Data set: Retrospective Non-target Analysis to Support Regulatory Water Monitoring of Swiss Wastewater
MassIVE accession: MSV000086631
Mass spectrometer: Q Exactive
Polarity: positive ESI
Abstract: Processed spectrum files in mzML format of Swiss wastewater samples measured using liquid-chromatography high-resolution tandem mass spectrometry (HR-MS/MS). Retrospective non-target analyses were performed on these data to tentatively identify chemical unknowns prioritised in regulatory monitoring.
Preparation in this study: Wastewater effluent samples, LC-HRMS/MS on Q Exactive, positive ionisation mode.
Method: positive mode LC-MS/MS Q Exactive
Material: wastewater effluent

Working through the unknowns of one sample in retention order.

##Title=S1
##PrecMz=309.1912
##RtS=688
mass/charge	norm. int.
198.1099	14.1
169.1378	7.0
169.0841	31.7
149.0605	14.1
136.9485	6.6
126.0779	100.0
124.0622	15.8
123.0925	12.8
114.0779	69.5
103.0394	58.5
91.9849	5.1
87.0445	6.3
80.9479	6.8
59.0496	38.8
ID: Ion formula C14H29O7+; adduct and structure open. A better scan would help confirm this. Much of the strong signal is not assigned to this ion.

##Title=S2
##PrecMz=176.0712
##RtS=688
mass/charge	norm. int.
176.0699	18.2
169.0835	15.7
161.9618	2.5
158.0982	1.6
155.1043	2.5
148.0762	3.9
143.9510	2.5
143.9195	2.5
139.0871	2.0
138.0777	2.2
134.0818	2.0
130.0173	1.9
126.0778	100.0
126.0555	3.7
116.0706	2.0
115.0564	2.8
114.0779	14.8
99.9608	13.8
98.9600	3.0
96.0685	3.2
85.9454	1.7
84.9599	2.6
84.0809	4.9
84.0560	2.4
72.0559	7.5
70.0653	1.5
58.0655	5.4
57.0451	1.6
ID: Best ion formula, uncertain: C10H10NO2+. The call may need more than this one scan. Much of the strong signal is not assigned to this ion.

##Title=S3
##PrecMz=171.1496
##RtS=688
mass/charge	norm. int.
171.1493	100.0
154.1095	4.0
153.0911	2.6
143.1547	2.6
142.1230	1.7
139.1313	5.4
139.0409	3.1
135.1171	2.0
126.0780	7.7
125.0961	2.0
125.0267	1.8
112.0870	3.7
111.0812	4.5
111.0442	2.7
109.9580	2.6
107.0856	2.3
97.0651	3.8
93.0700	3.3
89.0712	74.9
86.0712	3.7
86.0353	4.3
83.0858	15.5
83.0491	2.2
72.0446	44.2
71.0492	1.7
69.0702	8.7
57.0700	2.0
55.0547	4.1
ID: Tentatively 3-Cyclohexyl-1,1-dimethylurea, CN(C)C(=O)NC1CCCCC1 (C9H18N2O, [M+H]+). (p = 0.59).
Structure candidates for C9H18N2O [M+H]+, most likely first: 3-Cyclohexyl-1,1-dimethylurea, CN(C)C(=O)NC1CCCCC1 0.59 | something else 0.41

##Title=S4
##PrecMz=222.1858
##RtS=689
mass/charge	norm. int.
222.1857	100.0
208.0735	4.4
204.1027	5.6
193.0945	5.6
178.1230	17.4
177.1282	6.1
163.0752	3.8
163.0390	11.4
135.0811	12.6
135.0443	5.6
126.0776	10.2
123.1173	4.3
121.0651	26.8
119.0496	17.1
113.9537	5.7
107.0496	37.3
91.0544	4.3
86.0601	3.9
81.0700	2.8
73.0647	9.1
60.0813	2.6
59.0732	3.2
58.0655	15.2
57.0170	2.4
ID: Neutral losses: C2H7N to 177.1282. Tentatively Tapentadol, CCC(c1cccc(O)c1)C(C)CN(C)C (C14H23NO, [M+H]+). (p = 0.57).
Structure candidates for C14H23NO [M+H]+, most likely first: Tapentadol, CCC(c1cccc(O)c1)C(C)CN(C)C 0.57 | something else 0.43

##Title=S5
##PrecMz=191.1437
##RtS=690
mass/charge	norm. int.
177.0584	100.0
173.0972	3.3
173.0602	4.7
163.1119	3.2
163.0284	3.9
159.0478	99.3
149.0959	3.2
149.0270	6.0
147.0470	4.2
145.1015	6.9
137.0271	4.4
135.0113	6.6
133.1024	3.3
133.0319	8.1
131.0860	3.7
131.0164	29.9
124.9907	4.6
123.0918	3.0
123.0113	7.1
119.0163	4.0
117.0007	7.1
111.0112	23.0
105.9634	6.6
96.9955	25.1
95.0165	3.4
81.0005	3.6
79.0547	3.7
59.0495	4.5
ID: Best ion formula, uncertain: C13H19O+. Much of the strong signal is not assigned to this ion.

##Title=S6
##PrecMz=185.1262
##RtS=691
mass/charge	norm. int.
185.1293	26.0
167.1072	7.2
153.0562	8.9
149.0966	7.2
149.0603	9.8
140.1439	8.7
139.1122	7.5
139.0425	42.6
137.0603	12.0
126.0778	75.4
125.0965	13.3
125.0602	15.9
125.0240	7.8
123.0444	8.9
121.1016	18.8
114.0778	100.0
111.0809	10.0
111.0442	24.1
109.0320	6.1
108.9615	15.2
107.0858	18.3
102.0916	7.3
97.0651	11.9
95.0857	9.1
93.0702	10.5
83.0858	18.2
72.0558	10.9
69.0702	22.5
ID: By mass alone: 102.0916 C5H12NO+. No confident formula. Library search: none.

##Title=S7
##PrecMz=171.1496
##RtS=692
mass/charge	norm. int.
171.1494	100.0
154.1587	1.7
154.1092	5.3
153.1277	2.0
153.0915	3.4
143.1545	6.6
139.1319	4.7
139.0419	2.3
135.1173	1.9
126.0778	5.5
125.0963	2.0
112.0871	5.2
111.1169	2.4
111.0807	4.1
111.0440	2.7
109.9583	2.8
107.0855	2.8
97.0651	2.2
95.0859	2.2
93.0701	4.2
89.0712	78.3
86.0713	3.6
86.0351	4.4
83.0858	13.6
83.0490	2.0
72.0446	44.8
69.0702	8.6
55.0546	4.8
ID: Tentatively 3-Cyclohexyl-1,1-dimethylurea, CN(C)C(=O)NC1CCCCC1 (C9H18N2O, [M+H]+). (p = 0.59).
Structure candidates for C9H18N2O [M+H]+, most likely first: 3-Cyclohexyl-1,1-dimethylurea, CN(C)C(=O)NC1CCCCC1 0.59 | something else 0.41

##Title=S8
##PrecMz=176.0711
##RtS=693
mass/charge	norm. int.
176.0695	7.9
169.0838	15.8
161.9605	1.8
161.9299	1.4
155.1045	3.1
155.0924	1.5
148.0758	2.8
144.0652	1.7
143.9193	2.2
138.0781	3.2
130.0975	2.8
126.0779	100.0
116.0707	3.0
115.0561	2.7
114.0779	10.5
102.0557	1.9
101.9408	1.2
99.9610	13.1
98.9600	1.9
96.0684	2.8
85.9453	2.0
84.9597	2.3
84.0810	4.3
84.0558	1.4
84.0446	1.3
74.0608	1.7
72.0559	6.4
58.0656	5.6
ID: Best ion formula, uncertain: C10H10NO2+. The call may need more than this one scan. Much of the strong signal is not assigned to this ion.

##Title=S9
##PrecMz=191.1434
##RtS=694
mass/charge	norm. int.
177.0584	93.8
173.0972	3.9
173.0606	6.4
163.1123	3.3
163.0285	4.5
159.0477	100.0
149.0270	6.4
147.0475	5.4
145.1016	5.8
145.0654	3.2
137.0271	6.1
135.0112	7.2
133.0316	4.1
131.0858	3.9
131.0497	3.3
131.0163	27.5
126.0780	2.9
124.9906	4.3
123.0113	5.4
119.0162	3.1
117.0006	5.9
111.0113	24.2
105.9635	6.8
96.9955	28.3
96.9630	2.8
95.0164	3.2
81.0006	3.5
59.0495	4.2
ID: Best ion formula, uncertain: C13H19O+. Much of the strong signal is not assigned to this ion.

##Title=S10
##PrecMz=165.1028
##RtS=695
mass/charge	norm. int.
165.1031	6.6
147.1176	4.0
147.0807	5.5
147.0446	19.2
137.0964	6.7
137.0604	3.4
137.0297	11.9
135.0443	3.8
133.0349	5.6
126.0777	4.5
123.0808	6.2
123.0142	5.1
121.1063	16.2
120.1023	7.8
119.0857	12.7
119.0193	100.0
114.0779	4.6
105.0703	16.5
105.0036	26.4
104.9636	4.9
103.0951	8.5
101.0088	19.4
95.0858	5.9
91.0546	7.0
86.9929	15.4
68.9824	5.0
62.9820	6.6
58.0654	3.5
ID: Best ion formula, uncertain: C9H13N2O+. The call may need more than this one scan. Much of the strong signal is not assigned to this ion.

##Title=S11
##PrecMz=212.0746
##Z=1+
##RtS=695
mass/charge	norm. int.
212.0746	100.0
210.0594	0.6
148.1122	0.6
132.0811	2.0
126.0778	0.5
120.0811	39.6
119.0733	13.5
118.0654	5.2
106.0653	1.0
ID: Tentatively 4-phenyl-1,4-thiazinane 1,1-dioxide, O=S1(=O)CCN(c2ccccc2)CC1 (C10H13NO2S, [M+H]+). (p = 0.57).
Structure candidates for C10H13NO2S [M+H]+, most likely first: 4-phenyl-1,4-thiazinane 1,1-dioxide, O=S1(=O)CCN(c2ccccc2)CC1 0.57 | something else 0.43

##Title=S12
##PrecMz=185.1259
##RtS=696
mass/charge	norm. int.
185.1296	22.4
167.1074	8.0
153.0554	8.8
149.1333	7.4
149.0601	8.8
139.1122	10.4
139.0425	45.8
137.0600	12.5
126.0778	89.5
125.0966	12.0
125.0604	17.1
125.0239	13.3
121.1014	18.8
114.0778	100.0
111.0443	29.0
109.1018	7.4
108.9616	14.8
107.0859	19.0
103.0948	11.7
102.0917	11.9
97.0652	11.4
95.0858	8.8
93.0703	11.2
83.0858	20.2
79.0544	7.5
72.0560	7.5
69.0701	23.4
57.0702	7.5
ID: By mass alone: 109.1018 C8H13+, 102.0917 C5H12NO+, 57.0702 C4H9+. No confident formula. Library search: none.

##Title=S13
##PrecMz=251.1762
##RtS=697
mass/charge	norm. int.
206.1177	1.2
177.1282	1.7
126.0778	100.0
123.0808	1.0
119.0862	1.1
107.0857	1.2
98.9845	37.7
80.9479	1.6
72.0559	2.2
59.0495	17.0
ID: Ion formula C14H23N2O2+; adduct and structure open. A better scan would help confirm this.

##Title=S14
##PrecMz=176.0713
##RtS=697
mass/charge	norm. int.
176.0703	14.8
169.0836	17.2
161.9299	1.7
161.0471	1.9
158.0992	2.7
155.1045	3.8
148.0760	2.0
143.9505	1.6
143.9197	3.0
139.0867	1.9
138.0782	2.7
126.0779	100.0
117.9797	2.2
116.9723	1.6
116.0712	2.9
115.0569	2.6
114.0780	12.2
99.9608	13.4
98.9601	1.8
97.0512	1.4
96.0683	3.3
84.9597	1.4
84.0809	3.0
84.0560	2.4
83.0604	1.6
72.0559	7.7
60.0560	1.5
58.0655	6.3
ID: Best ion formula, uncertain: C10H10NO2+. The call may need more than this one scan. Much of the strong signal is not assigned to this ion.

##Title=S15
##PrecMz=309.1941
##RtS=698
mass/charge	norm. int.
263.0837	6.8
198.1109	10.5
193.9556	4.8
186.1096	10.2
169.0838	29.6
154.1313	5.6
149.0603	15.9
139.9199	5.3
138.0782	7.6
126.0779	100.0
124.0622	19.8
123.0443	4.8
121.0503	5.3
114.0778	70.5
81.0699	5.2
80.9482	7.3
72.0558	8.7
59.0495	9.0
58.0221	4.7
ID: By mass alone: 81.0699 C6H9+, 72.0558 C2H6N3+, 59.0495 C3H7O+. No confident formula. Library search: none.

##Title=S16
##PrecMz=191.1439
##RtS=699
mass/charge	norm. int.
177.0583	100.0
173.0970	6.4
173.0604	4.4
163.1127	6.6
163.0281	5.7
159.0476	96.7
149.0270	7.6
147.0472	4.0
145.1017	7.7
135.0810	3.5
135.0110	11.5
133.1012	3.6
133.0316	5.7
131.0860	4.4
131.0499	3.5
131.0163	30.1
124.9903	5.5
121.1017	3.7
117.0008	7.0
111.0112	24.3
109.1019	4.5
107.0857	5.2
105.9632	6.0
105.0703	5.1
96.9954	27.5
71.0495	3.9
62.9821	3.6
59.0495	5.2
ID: Best ion formula, uncertain: C13H19O+. Much of the strong signal is not assigned to this ion.

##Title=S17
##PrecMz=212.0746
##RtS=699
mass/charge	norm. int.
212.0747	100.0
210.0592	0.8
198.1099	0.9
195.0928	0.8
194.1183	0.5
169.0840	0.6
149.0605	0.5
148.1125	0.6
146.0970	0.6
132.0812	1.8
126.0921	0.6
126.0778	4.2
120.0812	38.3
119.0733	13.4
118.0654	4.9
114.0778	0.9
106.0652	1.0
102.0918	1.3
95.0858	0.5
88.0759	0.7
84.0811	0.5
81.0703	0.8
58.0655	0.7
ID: Tentatively 4-phenyl-1,4-thiazinane 1,1-dioxide, O=S1(=O)CCN(c2ccccc2)CC1 (C10H13NO2S, [M+H]+). (p = 0.57).
Structure candidates for C10H13NO2S [M+H]+, most likely first: 4-phenyl-1,4-thiazinane 1,1-dioxide, O=S1(=O)CCN(c2ccccc2)CC1 0.57 | something else 0.43

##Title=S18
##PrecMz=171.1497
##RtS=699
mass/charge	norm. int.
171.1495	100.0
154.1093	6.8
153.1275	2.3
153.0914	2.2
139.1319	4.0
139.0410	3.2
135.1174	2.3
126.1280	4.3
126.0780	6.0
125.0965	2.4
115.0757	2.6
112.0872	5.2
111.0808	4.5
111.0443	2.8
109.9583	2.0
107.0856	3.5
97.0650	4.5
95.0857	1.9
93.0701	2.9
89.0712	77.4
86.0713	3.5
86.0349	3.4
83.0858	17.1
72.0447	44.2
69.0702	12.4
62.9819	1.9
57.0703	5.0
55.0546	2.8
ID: Tentatively 3-Cyclohexyl-1,1-dimethylurea, CN(C)C(=O)NC1CCCCC1 (C9H18N2O, [M+H]+). (p = 0.59).
Structure candidates for C9H18N2O [M+H]+, most likely first: 3-Cyclohexyl-1,1-dimethylurea, CN(C)C(=O)NC1CCCCC1 0.59 | something else 0.41

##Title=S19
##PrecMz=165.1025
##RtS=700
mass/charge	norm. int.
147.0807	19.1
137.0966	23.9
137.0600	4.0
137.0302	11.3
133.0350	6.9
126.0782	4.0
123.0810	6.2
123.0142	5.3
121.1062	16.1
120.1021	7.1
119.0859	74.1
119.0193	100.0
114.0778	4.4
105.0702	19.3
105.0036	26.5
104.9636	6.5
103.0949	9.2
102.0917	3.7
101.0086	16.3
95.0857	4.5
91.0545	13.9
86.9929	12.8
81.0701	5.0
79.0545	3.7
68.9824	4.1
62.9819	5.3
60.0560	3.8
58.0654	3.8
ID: Best ion formula, uncertain: C9H13N2O+. The call may need more than this one scan.
